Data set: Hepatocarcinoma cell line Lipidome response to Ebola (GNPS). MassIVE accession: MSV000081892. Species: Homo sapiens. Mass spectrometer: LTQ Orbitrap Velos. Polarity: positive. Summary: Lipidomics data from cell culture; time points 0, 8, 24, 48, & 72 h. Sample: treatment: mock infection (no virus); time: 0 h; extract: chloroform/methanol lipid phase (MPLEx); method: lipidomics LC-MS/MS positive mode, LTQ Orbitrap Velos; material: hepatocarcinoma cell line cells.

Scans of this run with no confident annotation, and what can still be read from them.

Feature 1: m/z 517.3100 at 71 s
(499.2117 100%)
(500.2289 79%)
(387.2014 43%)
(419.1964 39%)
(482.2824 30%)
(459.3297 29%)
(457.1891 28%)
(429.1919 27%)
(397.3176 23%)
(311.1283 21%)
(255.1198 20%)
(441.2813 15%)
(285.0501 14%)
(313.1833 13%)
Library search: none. No formula scored well.

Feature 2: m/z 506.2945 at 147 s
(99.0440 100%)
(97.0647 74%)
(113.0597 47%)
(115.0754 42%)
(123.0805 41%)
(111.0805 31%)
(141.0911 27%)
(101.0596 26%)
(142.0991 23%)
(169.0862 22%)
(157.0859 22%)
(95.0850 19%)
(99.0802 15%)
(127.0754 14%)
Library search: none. Formula candidates: C24H44NO10+ 0.85. By mass alone: 123.0805 C8H11O+, 115.0754 C6H11O2+, 113.0597 C6H9O2+, 99.0440 C5H7O2+, 97.0647 C6H9O+.

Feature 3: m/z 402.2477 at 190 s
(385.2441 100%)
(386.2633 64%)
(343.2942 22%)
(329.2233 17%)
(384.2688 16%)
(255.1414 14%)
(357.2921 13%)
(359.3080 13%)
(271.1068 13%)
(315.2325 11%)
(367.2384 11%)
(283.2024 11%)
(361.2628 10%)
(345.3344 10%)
Tentative composition C20H36NO7+. Some main peaks are unassigned, so the spectrum may be mixed.

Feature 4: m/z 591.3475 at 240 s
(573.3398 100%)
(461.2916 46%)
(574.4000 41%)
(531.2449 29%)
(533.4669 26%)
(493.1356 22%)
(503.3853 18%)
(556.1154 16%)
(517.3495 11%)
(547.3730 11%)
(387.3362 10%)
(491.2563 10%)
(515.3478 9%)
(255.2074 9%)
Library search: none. No formula scored well. Losses from the precursor: H2O to 573.3398, C2H2O3 to 517.3495.

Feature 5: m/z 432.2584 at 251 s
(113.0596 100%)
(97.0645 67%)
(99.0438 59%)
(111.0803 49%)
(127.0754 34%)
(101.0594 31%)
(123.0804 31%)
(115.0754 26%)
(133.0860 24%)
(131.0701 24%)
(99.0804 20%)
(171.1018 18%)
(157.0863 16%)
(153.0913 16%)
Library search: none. Formula candidates: C21H38NO8+ 0.87. The first would be C21H34O8 as [M+NH4]+. By mass alone: 127.0754 C7H11O2+, 113.0596 C6H9O2+, 111.0803 C7H11O+, 99.0438 C5H7O2+, 97.0645 C6H9O+.

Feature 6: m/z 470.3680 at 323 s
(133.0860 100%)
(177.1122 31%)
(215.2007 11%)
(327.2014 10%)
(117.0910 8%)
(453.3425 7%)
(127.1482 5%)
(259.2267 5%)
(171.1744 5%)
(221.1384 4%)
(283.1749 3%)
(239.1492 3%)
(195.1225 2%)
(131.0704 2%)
[M+NH4]+ of C23H48O8; best candidate, uncertain: CCCCCCCCCOCCOCCOCCOCCOCCOCCOCCO. Class: Organooxygen compounds. (p = 0.54).
Candidates for C23H48O8 [M+NH4]+, with the chance of each: CCCCCCCCCOCCOCCOCCOCCOCCOCCOCCO: 54%; not listed: 46%

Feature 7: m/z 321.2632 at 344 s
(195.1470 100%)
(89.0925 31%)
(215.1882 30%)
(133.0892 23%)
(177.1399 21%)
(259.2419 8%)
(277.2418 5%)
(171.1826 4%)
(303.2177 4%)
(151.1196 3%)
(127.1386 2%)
Ion formula C17H37O5+; adduct and structure open. This scan alone may not settle the call. Some main peaks are unassigned, so the spectrum may be mixed.

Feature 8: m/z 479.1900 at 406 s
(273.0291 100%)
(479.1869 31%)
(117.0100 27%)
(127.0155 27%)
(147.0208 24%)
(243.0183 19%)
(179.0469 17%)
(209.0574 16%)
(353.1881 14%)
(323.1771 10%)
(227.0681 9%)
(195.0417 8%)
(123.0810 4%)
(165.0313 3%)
Probably not a sample metabolite as such: calcium adduct ion, CaC18H35N2O10+. (p = 0.51)
